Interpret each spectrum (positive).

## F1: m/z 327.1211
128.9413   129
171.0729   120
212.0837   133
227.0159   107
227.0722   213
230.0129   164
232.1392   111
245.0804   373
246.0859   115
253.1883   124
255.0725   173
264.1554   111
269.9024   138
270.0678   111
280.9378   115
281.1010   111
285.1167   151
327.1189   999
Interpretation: Ion formula probably C17H20NaO5+. This scan alone may not settle the call. Retention time: 6.0 min.

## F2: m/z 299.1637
85.0651   240 "C5H9O+"
128.0591   59
129.0691   58 "C10H9+"
141.0672   82
154.0765   169 "C12H10+•"
155.0840   172
167.0842   105 "C13H11+"
169.1017   146
171.0777   58
178.0797   79
179.0856   214 "C14H11+"
181.0655   105
182.0701   164
185.0972   69
197.0955   999 "C14H13O+"
198.0966   88
199.1114   234 "C14H15O+"
287.0831   166
Interpretation: The ion is C19H23O3+. This scan alone may not settle the call. Estimated probability 0.96. Retention time: 5.7 min.

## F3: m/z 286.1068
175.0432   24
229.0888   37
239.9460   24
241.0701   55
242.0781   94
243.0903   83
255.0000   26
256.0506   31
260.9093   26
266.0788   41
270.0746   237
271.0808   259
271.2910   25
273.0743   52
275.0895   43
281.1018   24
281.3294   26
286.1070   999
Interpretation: Ion formula probably C16H16NO4+. Retention time: 6.3 min.

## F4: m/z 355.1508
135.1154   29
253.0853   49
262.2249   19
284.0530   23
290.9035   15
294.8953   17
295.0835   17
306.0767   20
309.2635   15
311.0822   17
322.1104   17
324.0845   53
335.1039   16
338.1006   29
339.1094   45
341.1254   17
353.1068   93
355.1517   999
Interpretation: Ion formula probably C19H24NaO5+. Another ion of the same compound would help confirm this. Retention time: 7.0 min.

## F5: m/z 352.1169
131.0484   128 "C9H7O+"
189.0535   626 "C11H9O3+"
231.1032   275 "C17H13N+•"
232.1025   65
261.2225   104
284.0538   107 "C15H10NO5+ (loss of C5H8)"
294.0731   69
298.0725   58
319.0824   210 "C19H13NO4+•"
320.0913   107 "C19H14NO4+ (loss of CH4O)"
322.0744   112
324.0891   62
335.0906   64 "C20H15O5+ (loss of NH3)"
337.0948   398 "C19H15NO5+•"
338.1006   111
339.1089   103 "C19H17NO5+•"
349.0689   86
352.1172   999 "C20H18NO5+ precursor"
Interpretation: Likely formula C20H17NO5 ([M+H]+, ion C20H18NO5+). Estimated probability 0.72. Retention time: 7.0 min.

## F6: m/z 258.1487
144.0798   212 "C10H10N+"
161.0600   31
172.0755   375 "C11H10NO+ (loss of C5H10O)"
177.0539   24
187.0628   23
189.0535   59
201.0552   26
202.0860   999 "C12H12NO2+ (loss of C4H8)"
203.0881   87
205.0481   134
213.0523   27
216.0770   23
217.0451   58
227.0702   40
229.0495   101
241.0860   26
244.0714   39
258.1490   660 "C16H20NO2+ precursor"
Interpretation: Likely formula C16H19NO2 ([M+H]+, ion C16H20NO2+). Likely class: Quinolines and derivatives. Estimated probability 0.83. Retention time: 6.3 min.
Ranked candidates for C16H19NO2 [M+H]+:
  4-methoxy-1-methyl-3-(3-methylbut-2-enyl)quinolin-2-one, COc1c(CC=C(C)C)c(=O)n(C)c2ccccc12, p=0.31
  none of these, p=0.69

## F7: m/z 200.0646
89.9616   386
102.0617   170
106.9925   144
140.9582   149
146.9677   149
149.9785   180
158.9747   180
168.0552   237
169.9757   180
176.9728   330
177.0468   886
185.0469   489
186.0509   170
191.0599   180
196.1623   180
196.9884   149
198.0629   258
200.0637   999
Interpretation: No annotation. Retention time: 6.4 min.

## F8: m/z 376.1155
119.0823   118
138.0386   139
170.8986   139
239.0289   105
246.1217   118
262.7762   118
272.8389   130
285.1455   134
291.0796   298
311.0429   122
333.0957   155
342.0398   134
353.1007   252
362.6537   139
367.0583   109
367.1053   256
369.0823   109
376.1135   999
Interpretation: Ion formula probably C20H19NNaO5+. Another ion of the same compound would help confirm this. Some main peaks are unassigned, so the spectrum may be mixed. Retention time: 6.6 min.

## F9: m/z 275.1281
133.0651   48 "C9H9O+"
146.0401   65
161.0606   324
191.0656   33
194.0212   38
201.9203   30
202.0900   41
216.9660   30
219.0648   999 "C12H11O4+ (loss of C4H8)"
220.0736   126
231.0592   54
237.1462   36
252.9632   54
257.9641   43
264.0799   68
268.0622   43
273.0779   30
275.1249   430 "C16H19O4+ precursor"
Interpretation: Likely formula C16H18O4 ([M+H]+, ion C16H19O4+). This scan alone may not settle the call. Estimated probability 0.82. Retention time: 6.8 min.
Ranked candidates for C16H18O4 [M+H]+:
  Coumurrayin, COc1cc(OC)c2ccc(=O)oc2c1CC=C(C)C, p=0.25
  COc1ccc2oc(=O)c(CC=C(C)C)c(O)c2c1C, p=0.03
  none of these, p=0.72

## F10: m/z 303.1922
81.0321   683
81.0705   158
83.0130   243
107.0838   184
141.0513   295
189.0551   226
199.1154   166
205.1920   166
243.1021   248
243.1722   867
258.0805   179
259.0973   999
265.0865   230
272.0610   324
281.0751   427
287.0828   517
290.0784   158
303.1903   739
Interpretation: Ion formula probably C17H28NaO3+. This scan alone may not settle the call. Some main peaks are unassigned, so the spectrum may be mixed. Retention time: 6.2 min.

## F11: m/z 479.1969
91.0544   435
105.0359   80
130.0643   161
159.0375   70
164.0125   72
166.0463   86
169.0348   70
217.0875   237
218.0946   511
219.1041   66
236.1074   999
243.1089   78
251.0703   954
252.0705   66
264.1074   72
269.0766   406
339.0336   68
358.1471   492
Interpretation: Small ions: 130.0643 C9H8N+, 91.0544 C7H7+. Possible markers: 130.0643 (indole methylene), 91.0544 (benzyl or tropylium). Retention time: 7.1 min.

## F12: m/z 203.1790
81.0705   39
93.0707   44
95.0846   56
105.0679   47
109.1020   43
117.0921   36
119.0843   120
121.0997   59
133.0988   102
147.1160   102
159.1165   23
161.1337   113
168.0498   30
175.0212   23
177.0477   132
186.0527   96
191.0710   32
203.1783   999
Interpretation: The ion is C15H23+. Retention time: 6.2 min.

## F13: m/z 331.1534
131.0491   122 "C9H7O+"
149.0619   131
159.0445   105 "C10H7O2+"
175.0403   211
187.0386   610 "C11H7O3+"
187.0732   120
188.0427   150
201.0516   62
205.0473   77
229.0432   60
229.0846   999 "C14H13O3+"
230.0907   193
257.1203   53
259.0961   76 "C15H15O4+ (loss of C4H8O)"
271.8958   60
278.0506   67
308.0999   53
319.1605   53
Interpretation: Likely formula C19H22O5 ([M+H]+, ion C19H23O5+). This scan alone may not settle the call. Estimated probability 0.79. Retention time: 6.9 min.
Ranked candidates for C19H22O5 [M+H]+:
  columbianetin isovalerate, CC(C)CC(=O)OC(C)(C)C1Cc2c(ccc3ccc(=O)oc23)O1, p=0.12
  CCC(C)C(=O)OC(C)(C)C1Cc2c(ccc3ccc(=O)oc23)O1, p=0.04
  none of these, p=0.84

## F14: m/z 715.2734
204.0511   35
227.0749   43 "C7H15O8+"
259.0893   101
267.0526   42
327.0867   40 "C18H15O6+"
369.1318   999 "C21H21O6+"
370.1357   372
395.0957   55 "C18H19O10+"
470.1669   45
486.1544   39
502.5562   54
530.6519   40
541.8152   37
560.2937   38
603.1472   37
638.2223   37
641.3467   41
648.8231   37
Interpretation: The ion is C38H44NaO12+. This scan alone may not settle the call. Estimated probability 0.92. Retention time: 5.9 min.

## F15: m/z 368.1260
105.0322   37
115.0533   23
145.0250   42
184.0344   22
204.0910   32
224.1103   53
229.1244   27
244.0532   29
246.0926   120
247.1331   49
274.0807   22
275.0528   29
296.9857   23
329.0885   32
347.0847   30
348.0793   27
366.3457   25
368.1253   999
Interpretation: Ion formula probably C22H19NNaO3+. Another ion of the same compound would help confirm this. Retention time: 6.3 min.

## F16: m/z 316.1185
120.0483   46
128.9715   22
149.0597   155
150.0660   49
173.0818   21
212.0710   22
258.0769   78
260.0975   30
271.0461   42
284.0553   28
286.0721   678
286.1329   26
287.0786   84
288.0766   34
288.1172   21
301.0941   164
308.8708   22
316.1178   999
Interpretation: The ion is C17H18NO5+. This scan alone may not settle the call. Retention time: 6.0 min.

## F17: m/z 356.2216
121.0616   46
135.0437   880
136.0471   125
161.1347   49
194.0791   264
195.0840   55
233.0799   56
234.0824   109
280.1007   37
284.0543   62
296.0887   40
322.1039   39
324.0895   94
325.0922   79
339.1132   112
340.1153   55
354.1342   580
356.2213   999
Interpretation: Ion formula probably C22H30NO3+. This scan alone may not settle the call. Retention time: 6.9 min.

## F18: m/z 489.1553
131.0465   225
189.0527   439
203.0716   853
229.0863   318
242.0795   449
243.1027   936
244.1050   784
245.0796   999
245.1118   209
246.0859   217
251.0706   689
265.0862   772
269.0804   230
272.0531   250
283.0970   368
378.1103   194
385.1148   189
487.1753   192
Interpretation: Ion formula probably C28H25O8+. This scan alone may not settle the call. Retention time: 6.4 min.

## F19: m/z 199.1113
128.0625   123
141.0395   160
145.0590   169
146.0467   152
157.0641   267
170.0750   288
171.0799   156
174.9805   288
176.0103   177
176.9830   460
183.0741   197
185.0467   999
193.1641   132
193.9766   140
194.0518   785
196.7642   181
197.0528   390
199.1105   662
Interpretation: Neutral losses: C2H4 to 171.0799, C3H6 to 157.0641. Retention time: 5.7 min.

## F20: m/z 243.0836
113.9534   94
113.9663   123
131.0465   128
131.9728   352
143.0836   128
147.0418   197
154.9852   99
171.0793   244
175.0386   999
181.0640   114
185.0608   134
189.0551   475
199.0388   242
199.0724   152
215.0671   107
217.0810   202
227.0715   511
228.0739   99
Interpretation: No confident match or formula. Retention time: 5.9 min.

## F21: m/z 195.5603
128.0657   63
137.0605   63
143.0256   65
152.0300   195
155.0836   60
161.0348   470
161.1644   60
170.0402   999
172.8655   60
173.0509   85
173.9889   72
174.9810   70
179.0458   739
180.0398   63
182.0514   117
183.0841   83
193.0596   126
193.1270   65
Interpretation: No annotation. Retention time: 5.9 min.

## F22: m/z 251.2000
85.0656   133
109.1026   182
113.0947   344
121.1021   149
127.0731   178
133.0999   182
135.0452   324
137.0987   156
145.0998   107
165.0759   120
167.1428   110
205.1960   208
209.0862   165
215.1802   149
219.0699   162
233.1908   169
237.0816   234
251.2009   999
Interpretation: Ion formula probably C16H27O2+. Retention time: 6.8 min.

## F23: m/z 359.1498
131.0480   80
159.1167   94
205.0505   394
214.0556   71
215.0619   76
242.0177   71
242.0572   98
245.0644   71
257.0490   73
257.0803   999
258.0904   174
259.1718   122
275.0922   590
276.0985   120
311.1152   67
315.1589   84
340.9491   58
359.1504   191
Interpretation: Ion formula probably C20H23O6+. Retention time: 6.4 min.

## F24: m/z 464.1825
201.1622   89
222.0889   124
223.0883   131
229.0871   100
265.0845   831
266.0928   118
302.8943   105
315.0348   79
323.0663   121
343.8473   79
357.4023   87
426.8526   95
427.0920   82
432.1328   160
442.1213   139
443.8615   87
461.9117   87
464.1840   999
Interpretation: Candidate ion formulas, none certain: C23H31NO7P+ (48% of fragment height). Retention time: 7.2 min.

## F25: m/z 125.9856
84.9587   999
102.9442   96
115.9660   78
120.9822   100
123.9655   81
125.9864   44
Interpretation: Likely inorganic or metal-containing ion. Estimated probability 0.65. Retention time: 6.4 min.

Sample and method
Source: Citrus sinensis
Acquired on: maXis 4G
Preparation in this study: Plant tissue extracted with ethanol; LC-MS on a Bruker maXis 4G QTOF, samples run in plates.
Health: Survivor
Genotype: rootstock: Sour Orange
Hlb disease rating: 1.5
Material: Roots
Strain: Parson Brown
Data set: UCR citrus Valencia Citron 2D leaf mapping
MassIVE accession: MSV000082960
